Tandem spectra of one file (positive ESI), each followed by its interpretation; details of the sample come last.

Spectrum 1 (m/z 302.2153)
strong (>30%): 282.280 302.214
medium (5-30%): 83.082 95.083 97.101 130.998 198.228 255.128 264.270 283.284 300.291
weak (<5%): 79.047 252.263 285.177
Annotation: Best ion formula, uncertain: C16H32NO2S+. A better scan would help confirm this. Some main peaks are unassigned, so the spectrum may be mixed. RT = 463 s

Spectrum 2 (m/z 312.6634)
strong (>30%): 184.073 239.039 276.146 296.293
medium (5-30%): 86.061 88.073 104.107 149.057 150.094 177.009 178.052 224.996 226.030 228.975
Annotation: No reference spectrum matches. No formula scored well. Small ions: 104.107 C5H14NO+, 86.061 C4H8NO+. Commonly read as 104.107 (choline), though other structures fit. RT = 465 s

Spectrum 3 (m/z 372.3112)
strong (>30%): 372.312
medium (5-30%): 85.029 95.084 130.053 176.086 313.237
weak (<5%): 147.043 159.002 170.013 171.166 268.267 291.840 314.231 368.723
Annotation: Best ion formula, uncertain: C21H42NO4+. RT = 471 s

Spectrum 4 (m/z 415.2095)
strong (>30%): 119.087 [C9H11+]
medium (5-30%): 107.086 [C8H11+] 108.086 117.066 120.090 133.066 [C9H9O+] 135.083 238.237 295.017 329.158 340.947 358.003 392.161 394.143
Annotation: C24H31O6+; most likely C24H30O6 as [M+H]+. No structure assigned. A better scan would help confirm this. Confidence 0.72. RT = 472 s.
Candidates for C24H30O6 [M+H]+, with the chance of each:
Dimethyldibenzylidene sorbitol, Cc1ccc(C2OC3COC(c4ccc(C)c(C)c4)OC3C(C(O)CO)O2)cc1C (12%)
CCc1ccc(C2OC3COC(c4ccc(CC)cc4)OC3C(C(O)CO)O2)cc1 (5%)
Cc1ccc(C2OC3COC(c4ccc(C)cc4C)OC3C(C(O)CO)O2)c(C)c1 (3%)
something else (80%)

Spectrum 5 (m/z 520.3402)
strong (>30%): 184.074 [C5H15NO4P+] 520.341 [precursor]
medium (5-30%): 185.078 337.274 [C21H37O3+]
weak (<5%): 86.097 125.002
Annotation: Probably LPC 18:2, C26H50NO7P, as [M+H]+. Confidence 0.84. RT = 475 s

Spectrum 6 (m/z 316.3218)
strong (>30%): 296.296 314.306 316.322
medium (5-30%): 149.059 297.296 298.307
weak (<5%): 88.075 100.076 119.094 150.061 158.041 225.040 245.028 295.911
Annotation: Best ion formula, uncertain: C19H42NO2+. RT = 481 s

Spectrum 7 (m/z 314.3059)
strong (>30%): 296.296 [C19H38NO+] 314.306 [precursor]
medium (5-30%): 297.301
weak (<5%): 85.057 118.085 149.059 184.071 239.041 240.070 281.113 298.301 300.076
Annotation: Best ion formula, uncertain: C19H40NO2+. A better scan would help confirm this. Confidence 0.86. RT = 485 s

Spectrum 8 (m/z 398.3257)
strong (>30%): 85.028 [C4H5O2+] 398.327 [precursor]
weak (<5%): 109.103 119.086 [C9H11+] 121.106 135.044 [C8H7O2+] 171.992 241.105 305.162 339.255 [C20H35O4+] 340.271 352.667 355.746 379.321
Annotation: Best ion formula, uncertain: C23H44NO4+. Class: Fatty Acyls. Confidence 0.73. RT = 486 s

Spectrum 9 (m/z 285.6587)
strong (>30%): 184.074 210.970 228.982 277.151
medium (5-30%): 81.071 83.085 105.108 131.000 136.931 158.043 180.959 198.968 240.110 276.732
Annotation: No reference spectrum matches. No formula scored well. Small ions: 83.085 C6H11+, 81.071 C6H9+. RT = 496 s

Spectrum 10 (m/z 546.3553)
strong (>30%): 184.073 [C5H15NO4P+] 544.332 546.357 [precursor]
medium (5-30%): 104.107 [C5H14NO+] 124.998 146.981 339.293 485.264 528.350 [C28H51NO6P+]
weak (<5%): 185.073 258.112 361.267 486.264 512.652
Annotation: Probably LPC 20:3, C28H52NO7P, as [M+H]+. Confidence 0.75. RT = 501 s

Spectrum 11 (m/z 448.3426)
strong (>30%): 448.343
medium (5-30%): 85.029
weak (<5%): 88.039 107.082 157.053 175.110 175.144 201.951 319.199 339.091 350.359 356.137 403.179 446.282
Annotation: Best ion formula, uncertain: C27H46NO4+. RT = 504 s

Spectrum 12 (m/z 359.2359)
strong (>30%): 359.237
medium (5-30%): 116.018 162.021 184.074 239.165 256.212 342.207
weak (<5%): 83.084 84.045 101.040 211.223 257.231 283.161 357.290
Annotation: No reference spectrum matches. No formula scored well. Small ions: 101.040 C8H5+, 84.045 C4H6NO+. Commonly read as 84.045 (glutamate or glutamine fragment), though other structures fit. RT = 508 s

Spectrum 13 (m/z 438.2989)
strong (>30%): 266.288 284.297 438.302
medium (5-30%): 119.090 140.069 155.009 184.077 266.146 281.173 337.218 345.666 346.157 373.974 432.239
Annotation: Best ion formula, uncertain: C21H45NO6P+. RT = 508 s

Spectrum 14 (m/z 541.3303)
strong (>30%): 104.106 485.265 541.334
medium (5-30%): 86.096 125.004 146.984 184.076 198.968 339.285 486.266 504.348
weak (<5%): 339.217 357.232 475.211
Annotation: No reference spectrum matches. No formula scored well. Mass differences fit C4H8 to 485.265. Small ions: 104.106 C5H14NO+, 86.096 C5H12N+. Commonly read as 104.106 (choline), though other structures fit. RT = 510 s

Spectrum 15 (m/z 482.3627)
strong (>30%): 104.108 [C5H14NO+] 184.075 480.351 482.360 [precursor]
medium (5-30%): 121.101 [C9H13+] 124.999 [C2H6O4P+] 308.293 311.233 [C15H36O4P+] 313.274 [C19H37O3+] 314.277 339.291 [C21H39O3+] 340.306 350.658 480.305
Annotation: Ion formula C24H53NO6P+; adduct and structure open. Class: Glycerophospholipids. A better scan would help confirm this. Confidence 0.93. RT = 511 s

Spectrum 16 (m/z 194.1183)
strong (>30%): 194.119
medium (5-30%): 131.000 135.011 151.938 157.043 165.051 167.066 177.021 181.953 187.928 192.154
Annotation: Best ion formula, uncertain: C11H16NO2+. A better scan would help confirm this. RT = 513 s

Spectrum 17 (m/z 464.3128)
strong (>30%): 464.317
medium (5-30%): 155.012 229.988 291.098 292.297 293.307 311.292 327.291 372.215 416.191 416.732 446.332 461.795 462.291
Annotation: Best ion formula, uncertain: C23H47NO6P+. A better scan would help confirm this. RT = 517 s

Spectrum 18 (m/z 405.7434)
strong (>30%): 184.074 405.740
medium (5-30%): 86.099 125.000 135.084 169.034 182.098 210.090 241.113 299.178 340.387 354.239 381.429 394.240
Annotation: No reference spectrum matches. No formula scored well. RT = 524 s

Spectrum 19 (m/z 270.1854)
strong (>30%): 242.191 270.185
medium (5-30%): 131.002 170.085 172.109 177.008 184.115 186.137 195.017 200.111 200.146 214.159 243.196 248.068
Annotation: C18H24NO+; most likely C18H23NO as [M+H]+. No structure assigned. RT = 525 s

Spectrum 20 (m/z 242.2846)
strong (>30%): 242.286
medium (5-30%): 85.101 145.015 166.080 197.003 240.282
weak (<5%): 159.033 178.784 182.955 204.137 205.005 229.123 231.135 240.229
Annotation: Ion formula C16H36N+; adduct and structure open. RT = 536 s

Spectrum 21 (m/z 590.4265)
strong (>30%): 573.399 [C31H57O9+] 590.428 [precursor]
medium (5-30%): 121.067 133.080 177.116 [C11H15NO+•] 184.075 [C12H10NO+] 247.205 [C17H27O+] 291.235 [C19H31O2+] 431.745 445.211 469.248 587.555
weak (<5%): 104.107 262.057 [C9H12NO8+]
Annotation: Ion formula C31H60NO9+; adduct and structure open. A better scan would help confirm this. Confidence 0.93. RT = 543 s

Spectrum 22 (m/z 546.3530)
strong (>30%): 104.106 [C5H14NO+] 487.280 [C23H45NaO7P+] 543.347 546.353 [precursor]
medium (5-30%): 146.981 [C2H5NaO4P+] 184.073 341.308 488.286 506.362 543.847 544.349
weak (<5%): 86.096 [C5H12N+] 105.107 133.087
Annotation: Probably LPC 18:0, C26H54NO7P, as [M+Na]+. Confidence 0.85. RT = 546 s

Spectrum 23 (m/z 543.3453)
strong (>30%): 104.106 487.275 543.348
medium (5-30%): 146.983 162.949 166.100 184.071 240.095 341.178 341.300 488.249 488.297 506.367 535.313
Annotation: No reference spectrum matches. No formula scored well. Small ions: 104.106 C5H14NO+. Commonly read as 104.106 (choline), though other structures fit. RT = 548 s

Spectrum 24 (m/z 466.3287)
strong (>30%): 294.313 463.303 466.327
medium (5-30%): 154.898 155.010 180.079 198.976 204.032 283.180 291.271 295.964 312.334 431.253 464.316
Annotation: Best ion formula, uncertain: C23H49NO6P+. RT = 554 s

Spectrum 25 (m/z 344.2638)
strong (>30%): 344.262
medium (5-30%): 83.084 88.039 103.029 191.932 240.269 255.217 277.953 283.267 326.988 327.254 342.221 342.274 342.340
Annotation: Best ion formula, uncertain: C19H38NO2S+. A better scan would help confirm this. RT = 556 s

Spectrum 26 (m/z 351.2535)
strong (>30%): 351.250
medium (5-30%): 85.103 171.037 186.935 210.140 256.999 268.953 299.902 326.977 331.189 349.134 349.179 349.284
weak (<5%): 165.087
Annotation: Best ion formula, uncertain: C19H36NaO4+. This ion alone may not settle the call. RT = 561 s

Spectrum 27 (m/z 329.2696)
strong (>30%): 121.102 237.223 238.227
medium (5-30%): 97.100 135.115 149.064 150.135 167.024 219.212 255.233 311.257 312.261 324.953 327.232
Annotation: A weak lead: MG 16:1, C19H36O4, [M+H]+. RT = 562 s

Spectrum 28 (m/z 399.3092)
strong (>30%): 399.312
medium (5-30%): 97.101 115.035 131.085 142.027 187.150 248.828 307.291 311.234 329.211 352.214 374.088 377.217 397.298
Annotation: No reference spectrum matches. No formula scored well. Small ions: 97.101 C7H13+. RT = 567 s

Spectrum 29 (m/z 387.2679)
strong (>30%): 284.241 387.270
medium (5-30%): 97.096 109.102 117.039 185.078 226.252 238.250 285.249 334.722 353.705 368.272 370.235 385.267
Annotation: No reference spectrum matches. No formula scored well. Small ions: 109.102 C8H13+. RT = 569 s

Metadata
Source: Mus musculus
Acquired on: maXis
Material: fetal liver
Treatment: saline, no Streptococcus
Data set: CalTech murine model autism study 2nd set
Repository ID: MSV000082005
